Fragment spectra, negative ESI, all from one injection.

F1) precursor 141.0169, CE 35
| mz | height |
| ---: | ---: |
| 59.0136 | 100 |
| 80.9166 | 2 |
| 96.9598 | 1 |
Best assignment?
Likely formula C4H8O4 ([M+Na-2H]-, ion C4H6NaO4-). Another ion of the same compound would help confirm this. (p = 0.83). Elutes at 188 s.
Peak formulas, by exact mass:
59.0136 C2H3O2- (C2H3NaO2 lost)

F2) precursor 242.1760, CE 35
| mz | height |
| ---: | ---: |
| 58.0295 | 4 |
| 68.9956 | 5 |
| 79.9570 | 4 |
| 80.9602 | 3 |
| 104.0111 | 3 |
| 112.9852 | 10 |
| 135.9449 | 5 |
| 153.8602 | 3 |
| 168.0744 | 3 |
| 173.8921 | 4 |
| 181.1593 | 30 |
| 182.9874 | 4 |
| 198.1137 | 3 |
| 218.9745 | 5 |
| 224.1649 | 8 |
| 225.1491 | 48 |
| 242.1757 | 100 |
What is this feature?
Likely formula C13H25NO3 ([M-H]-, ion C13H24NO3-). Class: Fatty Acyls. A better scan would help confirm this. (p = 0.92). Elutes at 128 s.
Peak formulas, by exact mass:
58.0295 C2H4NO-
181.1593 C12H21O- (CH3NO2 lost)
198.1137 C10H16NO3- (C3H8 lost)
224.1649 C13H22NO2- (H2O lost)
225.1491 C13H21O3- (NH3 lost)
242.1757 C13H24NO3- precursor
Ranked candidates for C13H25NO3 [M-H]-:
13-amino-13-oxotridecanoic acid, NC(=O)CCCCCCCCCCCC(=O)O (in silico) (16%)
other (84%)

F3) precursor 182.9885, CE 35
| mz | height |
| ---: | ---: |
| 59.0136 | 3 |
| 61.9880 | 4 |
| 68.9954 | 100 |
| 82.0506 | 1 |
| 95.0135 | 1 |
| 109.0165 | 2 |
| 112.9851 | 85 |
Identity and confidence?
Composition C3HF6O2-; not identified further. A better scan would help confirm this. (p = 0.97). Elutes at 22 s.
Peak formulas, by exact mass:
68.9954 CF3-
112.9851 C2F3O2- (CHF3 lost)

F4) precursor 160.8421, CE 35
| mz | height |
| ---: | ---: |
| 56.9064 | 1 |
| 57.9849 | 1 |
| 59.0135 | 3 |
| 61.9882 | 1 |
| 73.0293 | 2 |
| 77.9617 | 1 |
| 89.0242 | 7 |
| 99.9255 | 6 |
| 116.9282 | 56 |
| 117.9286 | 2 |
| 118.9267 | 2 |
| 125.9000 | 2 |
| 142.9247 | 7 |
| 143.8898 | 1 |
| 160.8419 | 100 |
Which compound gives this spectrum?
No confident formula. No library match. Elutes at 310 s.

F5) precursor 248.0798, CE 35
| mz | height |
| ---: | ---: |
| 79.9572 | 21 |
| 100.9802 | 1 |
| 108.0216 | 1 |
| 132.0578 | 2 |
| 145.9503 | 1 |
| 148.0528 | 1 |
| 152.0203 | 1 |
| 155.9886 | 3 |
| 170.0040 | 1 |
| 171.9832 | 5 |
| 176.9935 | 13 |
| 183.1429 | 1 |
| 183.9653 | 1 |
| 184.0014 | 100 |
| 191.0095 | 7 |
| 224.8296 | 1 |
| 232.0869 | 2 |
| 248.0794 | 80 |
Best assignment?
Reads as multiply charged ion. Another ion of the same compound would help confirm this. (p = 0.90). Elutes at 73 s.

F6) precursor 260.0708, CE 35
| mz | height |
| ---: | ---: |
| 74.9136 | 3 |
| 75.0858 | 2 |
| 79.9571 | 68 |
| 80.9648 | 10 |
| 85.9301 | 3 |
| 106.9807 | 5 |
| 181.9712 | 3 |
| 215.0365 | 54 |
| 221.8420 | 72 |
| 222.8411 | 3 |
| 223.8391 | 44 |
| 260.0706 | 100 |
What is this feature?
Likely formula C9H15N3O4S ([M-H]-, ion C9H14N3O4S-). (p = 0.94). Elutes at 308 s.
Peak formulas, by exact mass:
80.9648 HO3S-
106.9807 C2H3O3S-
215.0365 C7H9N3O3S-•
260.0706 C9H14N3O4S- precursor

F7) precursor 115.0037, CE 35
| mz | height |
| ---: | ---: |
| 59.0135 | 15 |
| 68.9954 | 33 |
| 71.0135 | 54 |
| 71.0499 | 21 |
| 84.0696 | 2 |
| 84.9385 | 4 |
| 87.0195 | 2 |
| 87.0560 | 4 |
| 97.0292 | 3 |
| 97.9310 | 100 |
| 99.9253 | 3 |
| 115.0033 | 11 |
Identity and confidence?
Losses from the precursor: CO2 to 71.0135. Fragments with one fitting formula: 71.0135 C3H3O2-, 59.0135 C2H3O2-. No confident formula. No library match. The spectrum may be mixed. Elutes at 86 s.

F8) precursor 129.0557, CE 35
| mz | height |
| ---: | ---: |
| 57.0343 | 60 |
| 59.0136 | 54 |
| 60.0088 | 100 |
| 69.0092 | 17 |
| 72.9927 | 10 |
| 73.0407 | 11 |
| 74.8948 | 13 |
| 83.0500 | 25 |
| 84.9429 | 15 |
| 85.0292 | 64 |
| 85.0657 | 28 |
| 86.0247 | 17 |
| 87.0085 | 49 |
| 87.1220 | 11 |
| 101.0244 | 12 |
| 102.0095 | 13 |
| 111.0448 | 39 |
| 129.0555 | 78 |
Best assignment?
Composition C6H9O3-; not identified further. (p = 1.00). Elutes at 157 s.
Peak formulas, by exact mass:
57.0343 C3H5O- (C3H4O2 lost)
59.0136 C2H3O2- (C4H6O lost)
72.9927 C2HO3- (C4H8 lost)
83.0500 C5H7O- (CH2O2 lost)
85.0292 C4H5O2- (C2H4O lost)
85.0657 C5H9O- (CO2 lost)
87.0085 C3H3O3- (C3H6 lost)
101.0244 C4H5O3- (C2H4 lost)
111.0448 C6H7O2- (H2O lost)
129.0555 C6H9O3- precursor

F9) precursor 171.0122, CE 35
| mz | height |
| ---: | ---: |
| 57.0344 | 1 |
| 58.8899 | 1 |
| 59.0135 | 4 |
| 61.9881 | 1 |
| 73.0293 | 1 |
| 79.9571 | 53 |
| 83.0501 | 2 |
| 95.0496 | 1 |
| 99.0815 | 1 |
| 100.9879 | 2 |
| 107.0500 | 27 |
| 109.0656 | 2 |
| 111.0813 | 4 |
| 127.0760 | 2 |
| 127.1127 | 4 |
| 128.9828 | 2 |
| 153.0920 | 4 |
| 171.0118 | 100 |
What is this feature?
Likely p-Toluenesulfonic acid, Cc1ccc(S(=O)(=O)O)cc1 (C7H8O3S, [M-H]-). Class: Benzene and substituted derivatives. (p = 0.75). Elutes at 90 s.
Peak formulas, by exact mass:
59.0135 C2H3O2-
107.0500 C7H7O- (O2S lost)
171.0118 C7H7O3S- precursor
Ranked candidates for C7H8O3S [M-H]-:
p-Toluenesulfonic acid, Cc1ccc(S(=O)(=O)O)cc1 (75%)
2-Methylbenzenesulfonic acid, Cc1ccccc1S(=O)(=O)O (5%)
other (20%)

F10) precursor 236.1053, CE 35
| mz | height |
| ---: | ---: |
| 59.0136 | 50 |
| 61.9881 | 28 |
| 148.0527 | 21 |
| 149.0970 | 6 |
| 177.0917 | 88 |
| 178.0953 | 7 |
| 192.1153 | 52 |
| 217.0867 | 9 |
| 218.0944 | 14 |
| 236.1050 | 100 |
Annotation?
Losses from the precursor: H2O to 218.0944, CO2 to 192.1153. Fragments with one fitting formula: 59.0136 C2H3O2-. Formula candidates: C9H19NO4P- (score 0.17, explains 94%). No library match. Elutes at 260 s.

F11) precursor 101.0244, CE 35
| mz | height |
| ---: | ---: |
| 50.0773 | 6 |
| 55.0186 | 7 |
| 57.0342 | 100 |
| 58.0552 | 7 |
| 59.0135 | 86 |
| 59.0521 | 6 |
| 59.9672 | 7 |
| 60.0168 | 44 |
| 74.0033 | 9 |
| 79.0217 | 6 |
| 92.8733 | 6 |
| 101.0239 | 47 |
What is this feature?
Composition C4H5O3-; not identified further. A better scan would help confirm this. (p = 0.98). Elutes at 215 s.
Peak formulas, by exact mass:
55.0186 C3H3O- (CH2O2 lost)
57.0342 C3H5O- (CO2 lost)
59.0135 C2H3O2- (C2H2O lost)
101.0239 C4H5O3- precursor

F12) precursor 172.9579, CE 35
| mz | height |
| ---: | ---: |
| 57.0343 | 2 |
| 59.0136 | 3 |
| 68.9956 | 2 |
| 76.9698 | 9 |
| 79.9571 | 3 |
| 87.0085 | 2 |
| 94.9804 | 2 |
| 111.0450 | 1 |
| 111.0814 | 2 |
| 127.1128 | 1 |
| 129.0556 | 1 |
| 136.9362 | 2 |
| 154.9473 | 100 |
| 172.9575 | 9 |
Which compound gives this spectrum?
Reads as inorganic or metal-containing ion. (p = 0.80). Elutes at 263 s.

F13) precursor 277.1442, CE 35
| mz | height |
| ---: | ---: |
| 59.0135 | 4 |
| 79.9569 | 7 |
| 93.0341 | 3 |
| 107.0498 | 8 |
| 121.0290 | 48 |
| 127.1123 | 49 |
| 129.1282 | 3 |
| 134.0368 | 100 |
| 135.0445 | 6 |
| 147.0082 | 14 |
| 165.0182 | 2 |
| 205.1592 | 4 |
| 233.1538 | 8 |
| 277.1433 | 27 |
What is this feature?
Tentatively MEHP, CCCCC(CC)COC(=O)c1ccccc1C(=O)O (C16H22O4, [M-H]-). Class: Benzene and substituted derivatives. (p = 0.50). Elutes at 61 s.
Peak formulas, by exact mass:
107.0498 C7H7O-
121.0290 C7H5O2-
127.1123 C8H15O-
134.0368 C8H6O2-•
135.0445 C8H7O2-
233.1538 C15H21O2- (CO2 lost)
277.1433 C16H21O4- precursor
Ranked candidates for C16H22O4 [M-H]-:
MEHP, CCCCC(CC)COC(=O)c1ccccc1C(=O)O (50%)
Octyl hydrogen phthalate, CCCCCCCCOC(=O)c1ccccc1C(=O)O (11%)
other (39%)

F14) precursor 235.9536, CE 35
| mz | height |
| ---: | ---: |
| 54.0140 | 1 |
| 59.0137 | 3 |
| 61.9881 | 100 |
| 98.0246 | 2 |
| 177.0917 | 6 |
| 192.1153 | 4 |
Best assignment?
Formula candidates: C5H3ClN3O4S- (score 0.15, explains 62%). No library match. Elutes at 289 s.

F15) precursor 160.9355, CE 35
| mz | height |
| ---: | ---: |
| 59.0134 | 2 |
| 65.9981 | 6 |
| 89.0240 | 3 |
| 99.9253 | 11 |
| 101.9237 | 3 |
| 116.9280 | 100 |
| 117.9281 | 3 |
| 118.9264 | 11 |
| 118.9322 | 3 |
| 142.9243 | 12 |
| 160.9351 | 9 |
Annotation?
Reads as inorganic or metal-containing ion. (p = 0.80). Elutes at 217 s.

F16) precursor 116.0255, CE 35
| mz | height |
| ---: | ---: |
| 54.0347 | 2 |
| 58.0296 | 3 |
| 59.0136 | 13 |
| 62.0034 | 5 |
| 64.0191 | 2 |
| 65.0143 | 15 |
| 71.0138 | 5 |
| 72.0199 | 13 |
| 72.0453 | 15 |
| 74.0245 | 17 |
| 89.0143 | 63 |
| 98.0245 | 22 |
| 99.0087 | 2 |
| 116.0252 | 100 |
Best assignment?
Likely formula C6H3N3 ([M-H]-, ion C6H2N3-). The spectrum may be mixed. Elutes at 316 s.

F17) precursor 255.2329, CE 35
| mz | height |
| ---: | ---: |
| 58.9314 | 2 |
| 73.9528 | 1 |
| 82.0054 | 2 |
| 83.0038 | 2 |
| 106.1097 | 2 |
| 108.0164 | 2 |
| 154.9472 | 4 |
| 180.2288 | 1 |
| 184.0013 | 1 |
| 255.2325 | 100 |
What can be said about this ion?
Best ion formula, uncertain: C16H31O2-. Elutes at 280 s.

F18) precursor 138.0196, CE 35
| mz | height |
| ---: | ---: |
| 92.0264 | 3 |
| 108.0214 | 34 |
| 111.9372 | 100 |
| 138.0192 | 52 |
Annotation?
Composition C6H4NO3-; not identified further. The spectrum may be mixed. Elutes at 61 s.

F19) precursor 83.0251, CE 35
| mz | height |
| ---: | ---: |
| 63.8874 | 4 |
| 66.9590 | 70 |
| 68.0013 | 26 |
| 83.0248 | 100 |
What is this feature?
Likely formula C3H4N2O ([M-H]-, ion C3H3N2O-). The spectrum may be mixed. Elutes at 82 s.

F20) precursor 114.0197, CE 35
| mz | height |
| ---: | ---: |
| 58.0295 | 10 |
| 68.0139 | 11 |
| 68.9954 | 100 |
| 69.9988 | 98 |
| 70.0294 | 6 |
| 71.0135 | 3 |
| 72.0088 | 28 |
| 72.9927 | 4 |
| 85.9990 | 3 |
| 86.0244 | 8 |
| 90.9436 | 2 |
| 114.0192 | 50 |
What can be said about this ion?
Composition C4H4NO3-; not identified further. Much of the strong signal is not assigned to this ion. The spectrum may be mixed. Elutes at 7 s.

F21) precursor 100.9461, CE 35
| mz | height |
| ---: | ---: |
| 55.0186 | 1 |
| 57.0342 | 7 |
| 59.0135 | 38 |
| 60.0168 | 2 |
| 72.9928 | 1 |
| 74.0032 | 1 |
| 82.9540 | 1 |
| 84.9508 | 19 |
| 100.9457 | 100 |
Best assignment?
No confident formula. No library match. The spectrum may be mixed. Elutes at 46 s.

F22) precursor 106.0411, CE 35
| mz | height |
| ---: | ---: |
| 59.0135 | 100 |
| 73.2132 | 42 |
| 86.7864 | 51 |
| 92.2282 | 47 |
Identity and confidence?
Composition C5H4N3-; not identified further. Possibly formed in the source. Much of the strong signal is not assigned to this ion. The spectrum may be mixed. Elutes at 181 s.

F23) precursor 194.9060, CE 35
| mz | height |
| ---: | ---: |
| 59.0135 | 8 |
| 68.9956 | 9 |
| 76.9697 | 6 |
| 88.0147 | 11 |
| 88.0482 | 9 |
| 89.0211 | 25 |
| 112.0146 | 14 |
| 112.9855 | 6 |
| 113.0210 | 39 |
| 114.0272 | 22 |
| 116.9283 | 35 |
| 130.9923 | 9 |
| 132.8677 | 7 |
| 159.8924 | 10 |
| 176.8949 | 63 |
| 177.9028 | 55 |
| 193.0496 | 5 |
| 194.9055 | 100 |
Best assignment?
Reads as metal adduct ion. (p = 0.85) The spectrum may be mixed. Elutes at 96 s.

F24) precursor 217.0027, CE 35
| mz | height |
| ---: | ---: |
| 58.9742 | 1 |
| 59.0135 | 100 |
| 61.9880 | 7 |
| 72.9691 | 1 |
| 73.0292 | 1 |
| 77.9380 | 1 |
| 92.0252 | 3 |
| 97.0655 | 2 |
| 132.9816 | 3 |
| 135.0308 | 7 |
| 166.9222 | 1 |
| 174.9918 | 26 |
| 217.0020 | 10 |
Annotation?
Losses from the precursor: C2H2O to 174.9918. Fragments with one fitting formula: 135.0308 C5H3N4O-, 59.0135 C2H3O2-. No confident formula. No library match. Elutes at 267 s.

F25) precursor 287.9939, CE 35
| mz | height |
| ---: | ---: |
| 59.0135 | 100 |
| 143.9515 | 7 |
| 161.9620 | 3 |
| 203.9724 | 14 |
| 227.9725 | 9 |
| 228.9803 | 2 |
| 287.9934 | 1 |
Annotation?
Fragments with one fitting formula: 59.0135 C2H3O2-. Formula candidates: C8H6N3O7S- (score 0.11, explains 100%). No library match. Elutes at 249 s.

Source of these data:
Source: Homo sapiens
Acquired on: Thermo Orbitrap Fusion Lumos Tribrid
Study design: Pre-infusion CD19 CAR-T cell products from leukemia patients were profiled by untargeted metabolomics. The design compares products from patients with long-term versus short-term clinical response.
Material: pre-infusion CD19 CAR-T cells
Method: HILIC negative mode
Clinical group: leukemia
This injection: outcome: Long term responders; sample source: CAR-T cells
Project: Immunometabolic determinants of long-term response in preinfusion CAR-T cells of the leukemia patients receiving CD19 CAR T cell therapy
